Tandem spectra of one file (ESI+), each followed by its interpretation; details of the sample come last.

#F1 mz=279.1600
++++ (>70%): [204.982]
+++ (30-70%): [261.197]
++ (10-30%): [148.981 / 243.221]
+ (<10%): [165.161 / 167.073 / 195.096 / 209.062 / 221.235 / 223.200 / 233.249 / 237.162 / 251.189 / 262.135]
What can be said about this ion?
The ion is C16H23O4+. A better scan would help confirm this. Some main peaks are unassigned, so the spectrum may be mixed. Observed at 24.9 min.

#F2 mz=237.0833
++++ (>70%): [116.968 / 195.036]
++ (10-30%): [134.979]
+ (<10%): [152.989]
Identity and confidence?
Likely calcium adduct ion: CaC8H21O3S+. Observed at 25.0 min.

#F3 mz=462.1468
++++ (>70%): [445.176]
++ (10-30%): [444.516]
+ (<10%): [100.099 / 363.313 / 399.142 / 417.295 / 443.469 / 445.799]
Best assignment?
Likely siloxane background ion. A better scan would help confirm this. Observed at 25.0 min.

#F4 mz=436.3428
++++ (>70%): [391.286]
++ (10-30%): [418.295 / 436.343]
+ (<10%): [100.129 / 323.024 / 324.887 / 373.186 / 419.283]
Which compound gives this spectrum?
Best ion formula, uncertain: C26H46NO4+. Observed at 25.1 min.
Peak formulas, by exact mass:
- 391.286: C24H39O4+ (C2H7N lost)
- 436.343: C26H46NO4+ precursor

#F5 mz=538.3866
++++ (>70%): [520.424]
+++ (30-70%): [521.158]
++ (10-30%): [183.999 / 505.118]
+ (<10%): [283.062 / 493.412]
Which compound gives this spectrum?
The ion is C27H57NO7P+. A better scan would help confirm this. Some main peaks are unassigned, so the spectrum may be mixed. Observed at 25.2 min.

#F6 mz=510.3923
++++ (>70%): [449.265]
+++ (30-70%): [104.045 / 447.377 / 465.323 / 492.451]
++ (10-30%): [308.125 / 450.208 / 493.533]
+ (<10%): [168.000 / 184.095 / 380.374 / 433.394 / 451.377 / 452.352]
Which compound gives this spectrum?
Best ion formula, uncertain: C26H57NO6P+. Some main peaks are unassigned, so the spectrum may be mixed. Observed at 25.6 min.

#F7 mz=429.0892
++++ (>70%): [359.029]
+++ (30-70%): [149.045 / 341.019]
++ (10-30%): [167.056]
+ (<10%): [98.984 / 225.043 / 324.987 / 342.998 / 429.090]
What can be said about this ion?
Likely siloxane background ion. Observed at 25.6 min.

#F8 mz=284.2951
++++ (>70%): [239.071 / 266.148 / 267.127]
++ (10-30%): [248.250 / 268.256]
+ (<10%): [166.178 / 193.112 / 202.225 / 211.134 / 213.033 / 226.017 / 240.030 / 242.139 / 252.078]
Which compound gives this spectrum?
Best ion formula, uncertain: C18H38NO+. Some main peaks are unassigned, so the spectrum may be mixed. Observed at 25.7 min.

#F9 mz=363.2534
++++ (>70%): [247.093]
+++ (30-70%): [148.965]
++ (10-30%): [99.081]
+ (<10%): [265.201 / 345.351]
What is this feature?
The ion is C22H35O4+. A better scan would help confirm this. Some main peaks are unassigned, so the spectrum may be mixed. Observed at 25.7 min.

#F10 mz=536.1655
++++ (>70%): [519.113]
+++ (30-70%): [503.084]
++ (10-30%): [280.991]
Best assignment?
Likely siloxane background ion. A better scan would help confirm this. Observed at 25.8 min.

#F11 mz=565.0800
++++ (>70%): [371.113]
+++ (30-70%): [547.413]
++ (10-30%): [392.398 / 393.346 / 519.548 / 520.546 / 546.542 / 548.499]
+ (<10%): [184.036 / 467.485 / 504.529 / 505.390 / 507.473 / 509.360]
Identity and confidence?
Best ion formula, uncertain: C16H27N2O16P2+. A better scan would help confirm this. Observed at 25.9 min.

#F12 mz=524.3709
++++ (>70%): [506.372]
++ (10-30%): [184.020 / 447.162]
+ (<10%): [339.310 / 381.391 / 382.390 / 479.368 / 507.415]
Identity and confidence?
The ion is C26H55NO7P+. A better scan would help confirm this. Some main peaks are unassigned, so the spectrum may be mixed. Observed at 26.0 min.

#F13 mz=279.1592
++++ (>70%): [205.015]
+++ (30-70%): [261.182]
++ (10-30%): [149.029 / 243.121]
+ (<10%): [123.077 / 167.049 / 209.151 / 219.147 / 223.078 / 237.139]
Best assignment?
The ion is C16H23O4+. A better scan would help confirm this. Some main peaks are unassigned, so the spectrum may be mixed. Observed at 26.0 min.

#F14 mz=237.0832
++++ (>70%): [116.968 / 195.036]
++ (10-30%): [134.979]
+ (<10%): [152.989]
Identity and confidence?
Likely calcium adduct ion: CaC8H21O3S+. Observed at 26.1 min.

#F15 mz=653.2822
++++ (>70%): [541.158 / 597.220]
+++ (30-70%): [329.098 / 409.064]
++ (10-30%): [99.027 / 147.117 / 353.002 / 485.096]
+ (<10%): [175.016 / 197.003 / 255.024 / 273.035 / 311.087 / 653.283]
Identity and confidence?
Mass differences fit C4H8 to 597.220. Low-mass fragments fit 147.117 C11H15+. No confident formula. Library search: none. Observed at 26.2 min.

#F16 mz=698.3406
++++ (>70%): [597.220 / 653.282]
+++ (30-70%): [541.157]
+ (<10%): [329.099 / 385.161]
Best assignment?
Mass differences fit C2H7N to 653.282. Candidate ion formulas, none certain: C38H49N3NaO8+, score 0.10. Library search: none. Observed at 26.2 min.

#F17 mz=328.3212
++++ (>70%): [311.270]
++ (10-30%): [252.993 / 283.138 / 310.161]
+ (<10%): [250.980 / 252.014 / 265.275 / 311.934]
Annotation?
Best ion formula, uncertain: C20H42NO2+. Some main peaks are unassigned, so the spectrum may be mixed. Observed at 26.5 min.

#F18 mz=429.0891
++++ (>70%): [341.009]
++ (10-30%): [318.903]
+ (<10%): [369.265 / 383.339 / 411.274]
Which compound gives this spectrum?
Likely siloxane background ion. A better scan would help confirm this. Observed at 26.7 min.

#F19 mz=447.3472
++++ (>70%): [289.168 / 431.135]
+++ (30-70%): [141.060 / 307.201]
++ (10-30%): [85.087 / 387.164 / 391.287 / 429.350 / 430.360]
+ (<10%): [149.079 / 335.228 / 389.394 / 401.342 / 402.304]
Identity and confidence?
Best ion formula, uncertain: C28H47O4+. Some main peaks are unassigned, so the spectrum may be mixed. Observed at 26.7 min.

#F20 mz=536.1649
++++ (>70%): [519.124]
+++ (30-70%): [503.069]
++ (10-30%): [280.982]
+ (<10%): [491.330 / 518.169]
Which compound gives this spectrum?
Likely siloxane background ion. A better scan would help confirm this. Observed at 26.8 min.

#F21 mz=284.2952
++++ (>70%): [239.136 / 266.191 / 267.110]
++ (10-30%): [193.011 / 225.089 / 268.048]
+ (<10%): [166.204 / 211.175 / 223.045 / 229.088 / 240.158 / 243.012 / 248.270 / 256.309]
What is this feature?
Best ion formula, uncertain: C18H38NO+. Some main peaks are unassigned, so the spectrum may be mixed. Observed at 26.9 min.

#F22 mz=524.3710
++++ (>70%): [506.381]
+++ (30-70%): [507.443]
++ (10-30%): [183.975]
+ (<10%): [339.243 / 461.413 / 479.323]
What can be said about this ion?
The ion is C26H55NO7P+. A better scan would help confirm this. Some main peaks are unassigned, so the spectrum may be mixed. Observed at 27.0 min.

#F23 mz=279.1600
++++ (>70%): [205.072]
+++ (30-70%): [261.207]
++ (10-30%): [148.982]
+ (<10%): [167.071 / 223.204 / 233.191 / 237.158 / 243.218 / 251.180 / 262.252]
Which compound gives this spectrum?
The ion is C16H23O4+. A better scan would help confirm this. Some main peaks are unassigned, so the spectrum may be mixed. Observed at 27.1 min.

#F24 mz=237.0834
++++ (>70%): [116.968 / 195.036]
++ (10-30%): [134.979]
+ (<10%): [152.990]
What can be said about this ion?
Likely calcium adduct ion: CaC8H21O3S+. Observed at 27.1 min.

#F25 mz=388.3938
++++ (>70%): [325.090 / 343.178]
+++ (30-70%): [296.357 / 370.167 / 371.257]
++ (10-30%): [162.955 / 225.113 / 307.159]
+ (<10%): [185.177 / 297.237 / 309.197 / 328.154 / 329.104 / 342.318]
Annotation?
Best ion formula, uncertain: C27H50N+. Observed at 27.3 min.

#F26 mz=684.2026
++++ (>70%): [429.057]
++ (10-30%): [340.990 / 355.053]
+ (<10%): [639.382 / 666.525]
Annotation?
Likely siloxane background ion. A better scan would help confirm this. Observed at 27.4 min.

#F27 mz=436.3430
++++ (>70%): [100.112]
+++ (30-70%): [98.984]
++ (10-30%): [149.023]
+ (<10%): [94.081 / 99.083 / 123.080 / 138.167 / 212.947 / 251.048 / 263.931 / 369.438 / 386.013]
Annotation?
Best ion formula, uncertain: C26H46NO4+. A better scan would help confirm this. Observed at 27.4 min.
Peak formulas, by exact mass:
- 100.112: C6H14N+
- 123.080: C8H11O+
- 149.023: C8H5O3+
Possible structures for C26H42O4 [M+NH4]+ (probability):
- 0.07 Dinonyl phthalate, CCCCCCCCCOC(=O)c1ccccc1C(=O)OCCCCCCCCC
- 0.04 2-octadecoxycarbonylbenzoic acid, CCCCCCCCCCCCCCCCCCOC(=O)c1ccccc1C(=O)O
- 0.03 Octyl decyl phthalate, CCCCCCCCCCOC(=O)c1ccccc1C(=O)OCCCCCCCC
- 0.03 2-(16-methylheptadecan-7-yloxycarbonyl)benzoic acid, CCCCCCC(CCCCCCCCC(C)C)OC(=O)c1ccccc1C(=O)O
- 0.83 none of these

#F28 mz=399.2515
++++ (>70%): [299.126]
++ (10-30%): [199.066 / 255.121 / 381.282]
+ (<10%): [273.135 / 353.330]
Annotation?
Likely Tri(butoxyethyl)phosphate, CCCCOCCOP(=O)(OCCOCCCC)OCCOCCCC (C18H39O7P, [M+H]+). Class: Organic phosphoric acids and derivatives. A better scan would help confirm this. Observed at 27.5 min.
Peak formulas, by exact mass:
- 299.126: C11H24O7P+
Possible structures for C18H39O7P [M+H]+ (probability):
- 0.85 Tri(butoxyethyl)phosphate, CCCCOCCOP(=O)(OCCOCCCC)OCCOCCCC
- 0.15 none of these

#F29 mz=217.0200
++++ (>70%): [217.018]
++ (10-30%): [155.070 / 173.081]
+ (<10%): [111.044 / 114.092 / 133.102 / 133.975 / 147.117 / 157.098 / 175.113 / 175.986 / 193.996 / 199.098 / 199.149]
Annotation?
No confident formula. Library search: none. Observed at 27.5 min.

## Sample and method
Sample origin: Mus musculus
Mass spectrometer: LTQ Orbitrap Velos
Run details: time: 4 days; method: lipidomics LC-MS/MS positive mode, LTQ Orbitrap Velos; material: lung
Project: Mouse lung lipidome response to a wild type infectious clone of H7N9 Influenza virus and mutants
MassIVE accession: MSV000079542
